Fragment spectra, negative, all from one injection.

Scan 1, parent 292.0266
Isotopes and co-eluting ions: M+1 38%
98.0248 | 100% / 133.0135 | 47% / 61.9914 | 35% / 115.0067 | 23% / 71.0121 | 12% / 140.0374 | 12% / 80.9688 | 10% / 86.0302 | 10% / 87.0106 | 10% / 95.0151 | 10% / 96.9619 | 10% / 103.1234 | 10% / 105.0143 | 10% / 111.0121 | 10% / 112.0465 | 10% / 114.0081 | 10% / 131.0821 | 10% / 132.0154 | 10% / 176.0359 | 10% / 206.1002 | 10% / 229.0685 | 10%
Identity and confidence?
By mass alone: 95.0151 C5H3O2-, 87.0106 C3H3O3-. Observed at 6.9 min.

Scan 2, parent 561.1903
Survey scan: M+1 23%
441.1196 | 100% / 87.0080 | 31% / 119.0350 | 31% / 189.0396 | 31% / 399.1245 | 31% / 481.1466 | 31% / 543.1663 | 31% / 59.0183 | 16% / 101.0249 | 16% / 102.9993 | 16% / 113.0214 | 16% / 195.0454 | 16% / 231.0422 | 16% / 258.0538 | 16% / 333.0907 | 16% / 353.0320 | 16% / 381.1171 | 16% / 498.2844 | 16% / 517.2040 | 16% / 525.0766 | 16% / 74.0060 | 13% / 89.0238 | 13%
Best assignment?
Mass differences fit CO2 to 517.2040. By mass alone: 89.0238 C3H5O3-, 87.0080 C3H3O3-. Observed at 6.9 min.

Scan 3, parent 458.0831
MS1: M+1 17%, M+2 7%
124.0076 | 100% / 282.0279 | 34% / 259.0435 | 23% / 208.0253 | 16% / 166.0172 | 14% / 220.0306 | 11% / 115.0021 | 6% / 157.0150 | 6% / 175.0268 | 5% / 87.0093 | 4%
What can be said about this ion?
Candidate ion formulas, none certain: C21H20N3O5S2-, score 0.18. Observed at 6.9 min.

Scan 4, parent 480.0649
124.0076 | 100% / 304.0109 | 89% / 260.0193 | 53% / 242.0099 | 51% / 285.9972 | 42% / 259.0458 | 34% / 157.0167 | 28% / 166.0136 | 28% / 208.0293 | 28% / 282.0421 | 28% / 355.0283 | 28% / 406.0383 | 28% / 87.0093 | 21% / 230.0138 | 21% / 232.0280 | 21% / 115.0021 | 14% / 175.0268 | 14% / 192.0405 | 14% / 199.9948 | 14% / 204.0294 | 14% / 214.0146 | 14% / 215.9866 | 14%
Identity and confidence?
By mass alone: 87.0093 C3H3O3-. Observed at 6.9 min.

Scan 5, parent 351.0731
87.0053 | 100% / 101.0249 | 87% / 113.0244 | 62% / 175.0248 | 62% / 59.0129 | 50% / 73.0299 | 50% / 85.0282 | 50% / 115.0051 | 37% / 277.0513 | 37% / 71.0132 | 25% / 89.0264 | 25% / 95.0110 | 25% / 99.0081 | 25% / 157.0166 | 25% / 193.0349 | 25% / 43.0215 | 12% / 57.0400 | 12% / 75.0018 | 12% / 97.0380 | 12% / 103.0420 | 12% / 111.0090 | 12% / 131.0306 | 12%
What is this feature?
By mass alone: 115.0051 C4H3O4-, 73.0299 C3H5O2-, 71.0132 C3H3O2-, 59.0129 C2H3O2-. Observed at 7.0 min.

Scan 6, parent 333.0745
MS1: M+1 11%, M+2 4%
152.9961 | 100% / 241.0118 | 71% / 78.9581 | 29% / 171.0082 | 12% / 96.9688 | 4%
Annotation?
Candidate ion formulas, none certain: C13H18O8P-, score 0.60. The first would be C13H19O8P as [M-H]-. If C13H18O8P-: fragments: 241.0118 C6H10O8P-, 171.0082 C3H8O6P-, 152.9961 C3H6O5P-, 96.9688 H2O4P-, 78.9581 O3P-. Observed at 7.0 min.

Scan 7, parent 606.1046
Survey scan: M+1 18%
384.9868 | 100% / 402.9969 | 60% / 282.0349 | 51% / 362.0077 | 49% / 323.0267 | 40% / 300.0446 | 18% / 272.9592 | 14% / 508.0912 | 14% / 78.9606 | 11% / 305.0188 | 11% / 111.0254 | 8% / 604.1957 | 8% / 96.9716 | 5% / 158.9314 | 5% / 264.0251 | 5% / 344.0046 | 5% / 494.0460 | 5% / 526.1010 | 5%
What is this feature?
Candidate ion formulas, none certain: C19H29NO19P-, score 0.77. The first would be C19H30NO19P as [M-H]-. If C19H29NO19P-: fragments: 526.1010 C18H25NO15P-, 402.9969 C10H12O15P-, 384.9868 C10H10O14P-, 344.0046 C8H11NO12P-, 323.0267 C10H11O12-, 305.0188 C10H9O11-, 300.0446 C15H11NO4P-, 96.9716 H2O4P-, 78.9606 O3P-. Observed at 7.0 min.

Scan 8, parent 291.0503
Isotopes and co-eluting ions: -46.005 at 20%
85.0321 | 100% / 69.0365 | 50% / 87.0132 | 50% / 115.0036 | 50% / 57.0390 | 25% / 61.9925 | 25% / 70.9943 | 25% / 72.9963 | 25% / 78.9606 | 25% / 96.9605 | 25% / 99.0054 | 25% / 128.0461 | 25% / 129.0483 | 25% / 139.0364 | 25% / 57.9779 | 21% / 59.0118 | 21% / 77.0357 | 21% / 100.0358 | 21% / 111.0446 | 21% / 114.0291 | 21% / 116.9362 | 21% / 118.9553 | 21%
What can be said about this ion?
By mass alone: 115.0036 C4H3O4-, 69.0365 C4H5O-. Observed at 7.0 min.

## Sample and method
Organism: Haliotis discus hannai
Mass spectrometer: ABI Sciex 5600 TripleTOF
Treatment: 31 °C acute heat for 3 hours
Material: hepatopancreas
Acclimation: 30 °C for 62 days
Method: negative ion mode, HILIC
This injection: chromatography: HILIC; Acquity UPLC BEH Amide (100 x 2.1mm, 1.7µm); heat exposure: group H exposure to 31°C for 3hours
Project: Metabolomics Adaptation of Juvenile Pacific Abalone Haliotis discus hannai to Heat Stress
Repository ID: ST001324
